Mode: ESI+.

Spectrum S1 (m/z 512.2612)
(81.0701 5) [C6H9+],
(95.0855 4) [C7H11+],
(105.0710 3),
(107.0867 3),
(109.1024 4),
(119.0869 3),
(121.0663 4),
(121.1026 3),
(256.2632 6) [C16H34NO+],
(283.2634 5) [C18H35O2+],
(313.2783 4) [C22H35N+•],
(314.2764 6),
(347.2187 7) [C19H32NaO4+],
(512.2607 100) [C27H39NNaO7+ (precursor)]
Assignment: C27H39NNaO7+; most likely C27H39NO7 as [M+Na]+. No structure assigned. This ion alone may not settle the call. Eluted at 5.3 min.

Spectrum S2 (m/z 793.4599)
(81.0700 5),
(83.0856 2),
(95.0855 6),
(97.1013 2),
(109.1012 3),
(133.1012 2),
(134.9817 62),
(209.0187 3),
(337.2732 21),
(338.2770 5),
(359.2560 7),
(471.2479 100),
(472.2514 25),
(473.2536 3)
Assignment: By mass alone: 95.0855 C7H11+, 81.0700 C6H9+. No confident formula. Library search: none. Eluted at 5.3 min.

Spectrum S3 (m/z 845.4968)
(81.0700 4),
(83.0856 13) [C6H11+],
(95.0856 3),
(97.1012 13) [C7H13+],
(111.1168 5) [C8H15+],
(112.9998 20) [CH6O4P+],
(121.1012 4),
(169.0260 45) [C4H10O5P+],
(187.0366 4) [C4H12O6P+],
(237.2213 4),
(311.2572 100) [C19H35O3+],
(312.2607 21),
(405.2399 4),
(845.5012 8) [C40H79O14P2+ (precursor)]
Assignment: Ion formula probably C40H79O14P2+. This ion alone may not settle the call. Eluted at 5.3 min.

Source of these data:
Organism or sample type: Zea mays with Bacillus subtilis
MS platform: Q-Exactive
Preparation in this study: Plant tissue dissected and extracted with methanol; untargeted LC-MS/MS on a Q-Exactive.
Treatment: Bacillus subtilis inoculation
Material: corn plant tissue
Extract: methanol
Dataset: Corn-Bacillus Interaction V
